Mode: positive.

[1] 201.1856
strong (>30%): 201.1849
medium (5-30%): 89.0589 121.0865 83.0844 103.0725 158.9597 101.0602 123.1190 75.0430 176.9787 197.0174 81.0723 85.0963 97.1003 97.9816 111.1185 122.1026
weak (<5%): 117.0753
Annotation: Tentative composition C12H25O2+. Eluted at 369 s.

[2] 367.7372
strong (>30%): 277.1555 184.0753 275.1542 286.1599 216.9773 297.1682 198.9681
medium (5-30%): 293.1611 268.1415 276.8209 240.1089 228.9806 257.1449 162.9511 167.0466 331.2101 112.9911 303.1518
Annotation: No formula scored well. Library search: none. Eluted at 369 s.

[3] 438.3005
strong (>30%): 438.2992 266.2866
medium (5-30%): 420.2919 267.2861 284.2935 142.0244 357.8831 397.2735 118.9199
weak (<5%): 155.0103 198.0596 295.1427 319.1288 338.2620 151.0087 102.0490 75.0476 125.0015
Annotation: Ion formula C21H45NO6P+; adduct and structure open. A better scan would help confirm this. Eluted at 369 s.

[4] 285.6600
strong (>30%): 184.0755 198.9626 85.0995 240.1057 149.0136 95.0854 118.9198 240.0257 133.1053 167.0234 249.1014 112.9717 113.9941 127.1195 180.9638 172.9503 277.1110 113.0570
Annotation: No formula scored well. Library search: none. Eluted at 370 s.

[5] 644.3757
strong (>30%): 644.3760 [precursor] 341.3062 [C24H39N+•]
medium (5-30%): 188.0899 560.3386 626.3663 [C29H57NO11P+ loss of H2O] 342.3064 608.3588 590.3378 609.3554 152.0683 294.0759 542.3245 [C28H49NO7P+ loss of CH10O5] 104.1063 [C5H14NO+] 561.3370 [C25H54O11P+ loss of C4H5NO] 286.0653 304.0842 140.0701 [C7H10NO2+]
weak (<5%): 602.2728
Annotation: C29H59NO12P+; most likely C29H58NO12P as [M+H]+. No structure assigned. Likely class: Glycerophospholipids. Eluted at 370 s.
Chance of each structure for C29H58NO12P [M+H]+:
  0.32 CCCCCCCCCCCCCCCCCC(=O)OCC(O)COP(=O)(O)OCCNCC1(O)OCC(O)C(O)C1O
  0.17 CCCCCCCCCCCCCCCCCC(=O)OC(CO)COP(=O)(O)OCCNCC1(O)OCC(O)C(O)C1O
  0.51 something else

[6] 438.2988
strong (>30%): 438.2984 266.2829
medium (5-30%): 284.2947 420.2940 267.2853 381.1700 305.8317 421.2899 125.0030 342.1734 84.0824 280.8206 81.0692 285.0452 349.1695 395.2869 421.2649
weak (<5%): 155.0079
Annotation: Tentative composition C21H45NO6P+. Eluted at 373 s.

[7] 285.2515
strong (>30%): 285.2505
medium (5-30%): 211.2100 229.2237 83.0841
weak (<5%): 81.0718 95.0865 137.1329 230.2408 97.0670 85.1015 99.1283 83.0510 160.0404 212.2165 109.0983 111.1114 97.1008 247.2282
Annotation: By mass alone: 97.1008 C7H13+, 85.1015 C6H13+. No formula scored well. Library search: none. Eluted at 377 s.

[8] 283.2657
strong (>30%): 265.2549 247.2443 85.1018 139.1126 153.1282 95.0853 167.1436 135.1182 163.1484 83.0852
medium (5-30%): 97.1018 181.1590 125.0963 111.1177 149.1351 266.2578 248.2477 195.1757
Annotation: Precursor loses H2O to 265.2549, 2 H2O to 247.2443. By mass alone: 97.1018 C7H13+, 85.1018 C6H13+, 83.0852 C6H11+. No formula scored well. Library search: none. Eluted at 379 s.

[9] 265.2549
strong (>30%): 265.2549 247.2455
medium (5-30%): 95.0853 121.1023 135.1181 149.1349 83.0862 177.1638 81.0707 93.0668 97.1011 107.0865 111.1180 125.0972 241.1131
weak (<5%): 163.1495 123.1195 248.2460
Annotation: By mass alone: 83.0862 C6H11+. No formula scored well. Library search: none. Eluted at 379 s.

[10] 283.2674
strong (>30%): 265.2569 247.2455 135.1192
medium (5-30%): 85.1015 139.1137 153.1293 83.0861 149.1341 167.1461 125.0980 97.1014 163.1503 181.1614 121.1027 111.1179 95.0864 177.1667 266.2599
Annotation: Precursor loses H2O to 265.2569, 2 H2O to 247.2455. By mass alone: 83.0861 C6H11+. No formula scored well. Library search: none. Eluted at 380 s.

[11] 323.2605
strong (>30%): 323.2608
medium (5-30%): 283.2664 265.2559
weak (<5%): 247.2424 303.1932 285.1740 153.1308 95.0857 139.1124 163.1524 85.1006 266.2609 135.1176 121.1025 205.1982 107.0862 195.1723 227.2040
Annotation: By mass alone: 95.0857 C7H11+, 85.1006 C6H13+. No formula scored well. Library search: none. Eluted at 380 s.

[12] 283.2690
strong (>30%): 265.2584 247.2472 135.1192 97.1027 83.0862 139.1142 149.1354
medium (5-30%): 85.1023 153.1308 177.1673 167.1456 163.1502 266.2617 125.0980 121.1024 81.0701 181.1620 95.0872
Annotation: Precursor loses H2O to 265.2584, 2 H2O to 247.2472. By mass alone: 81.0701 C6H9+. No formula scored well. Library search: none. Eluted at 381 s.

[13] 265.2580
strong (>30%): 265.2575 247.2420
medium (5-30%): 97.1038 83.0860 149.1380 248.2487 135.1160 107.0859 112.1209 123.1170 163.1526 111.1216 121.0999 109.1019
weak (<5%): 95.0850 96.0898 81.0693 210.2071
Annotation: No formula scored well. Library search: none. Eluted at 381 s.

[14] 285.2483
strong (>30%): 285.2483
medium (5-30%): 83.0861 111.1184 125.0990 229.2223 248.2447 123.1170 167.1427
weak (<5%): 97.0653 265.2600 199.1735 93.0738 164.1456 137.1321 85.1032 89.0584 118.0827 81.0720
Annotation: By mass alone: 83.0861 C6H11+. No formula scored well. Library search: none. Eluted at 383 s.

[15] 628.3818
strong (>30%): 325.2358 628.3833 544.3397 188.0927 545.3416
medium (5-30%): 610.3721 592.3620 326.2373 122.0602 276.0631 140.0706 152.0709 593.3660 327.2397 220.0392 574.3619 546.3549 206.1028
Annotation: By mass alone: 152.0709 C8H10NO2+, 140.0706 C7H10NO2+, 122.0602 C7H8NO+. No formula scored well. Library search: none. Eluted at 385 s.

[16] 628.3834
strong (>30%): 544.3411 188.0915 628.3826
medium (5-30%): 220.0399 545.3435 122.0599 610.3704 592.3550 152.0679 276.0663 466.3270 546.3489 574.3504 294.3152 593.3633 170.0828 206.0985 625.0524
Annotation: Precursor loses H2O to 610.3704, 3 H2O to 574.3504, C6H10O5 to 466.3270. By mass alone: 122.0599 C7H8NO+. No formula scored well. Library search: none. Eluted at 386 s.

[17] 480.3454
strong (>30%): 480.3462 [precursor] 341.3054 [C21H41O3+ loss of C3H10NO3P]
medium (5-30%): 104.1059 [C5H14NO+] 184.0745 181.0234 240.0976 86.0967 [C5H12N+] 124.9991 [C2H6O4P+] 339.2836
weak (<5%): 341.2722 [C23H35NO+•] 177.1692 370.0946 189.0511 [C4H14O6P+] 313.1627 106.0511 371.3203 450.8658 87.1003
Annotation: Likely the lipid LPC O-16:1 (C24H50NO6P, [M+H]+). Eluted at 387 s.

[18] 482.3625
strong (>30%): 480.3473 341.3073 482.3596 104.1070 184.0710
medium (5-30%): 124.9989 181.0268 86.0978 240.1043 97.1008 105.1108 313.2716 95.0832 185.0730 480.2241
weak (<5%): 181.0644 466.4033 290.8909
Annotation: Ion formula C24H53NO6P+; adduct and structure open. A better scan would help confirm this. Eluted at 390 s.

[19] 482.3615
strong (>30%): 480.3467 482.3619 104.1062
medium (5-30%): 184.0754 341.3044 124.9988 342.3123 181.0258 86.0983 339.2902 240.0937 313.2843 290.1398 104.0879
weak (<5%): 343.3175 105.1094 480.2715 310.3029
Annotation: Ion formula C24H53NO6P+; adduct and structure open. A better scan would help confirm this. Eluted at 391 s.

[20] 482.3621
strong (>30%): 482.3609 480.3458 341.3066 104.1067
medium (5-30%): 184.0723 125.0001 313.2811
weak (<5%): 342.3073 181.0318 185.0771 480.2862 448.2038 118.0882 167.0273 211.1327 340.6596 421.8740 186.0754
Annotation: Tentative composition C24H53NO6P+. A better scan would help confirm this. Eluted at 392 s.

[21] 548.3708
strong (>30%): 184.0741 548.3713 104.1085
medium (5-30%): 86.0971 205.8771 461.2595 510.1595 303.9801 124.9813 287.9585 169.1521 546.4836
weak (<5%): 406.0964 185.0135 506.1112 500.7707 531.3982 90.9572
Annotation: Ion formula C28H55NO7P+; adduct and structure open. Eluted at 392 s.

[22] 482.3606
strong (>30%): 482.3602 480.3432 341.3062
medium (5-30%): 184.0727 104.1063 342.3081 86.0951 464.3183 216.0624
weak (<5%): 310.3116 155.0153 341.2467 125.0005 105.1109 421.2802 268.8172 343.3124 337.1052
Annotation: Tentative composition C24H53NO6P+. A better scan would help confirm this. Eluted at 393 s.

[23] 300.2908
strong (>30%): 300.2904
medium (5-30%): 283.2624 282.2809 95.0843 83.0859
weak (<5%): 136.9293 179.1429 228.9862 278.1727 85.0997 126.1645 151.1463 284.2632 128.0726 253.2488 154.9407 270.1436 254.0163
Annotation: Ion formula C18H38NO2+; adduct and structure open. Eluted at 398 s.

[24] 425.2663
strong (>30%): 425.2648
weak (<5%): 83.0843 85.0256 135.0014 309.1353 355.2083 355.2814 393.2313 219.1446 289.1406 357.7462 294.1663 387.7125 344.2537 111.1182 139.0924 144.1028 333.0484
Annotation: Tentative composition C27H37O4+. A better scan would help confirm this. Eluted at 398 s.

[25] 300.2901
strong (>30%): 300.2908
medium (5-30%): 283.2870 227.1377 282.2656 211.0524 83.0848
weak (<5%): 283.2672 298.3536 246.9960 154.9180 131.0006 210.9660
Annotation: Ion formula C18H38NO2+; adduct and structure open. Eluted at 399 s.

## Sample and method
Organism: Homo sapiens
Acquired on: impact
Material: feces
Time: day 6
Method: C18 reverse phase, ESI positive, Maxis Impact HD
Clinical group: healthy
Extract: ethanol-water (9:1)
Dataset: Malawi Legume Study
Keywords: Stool, metabolomics
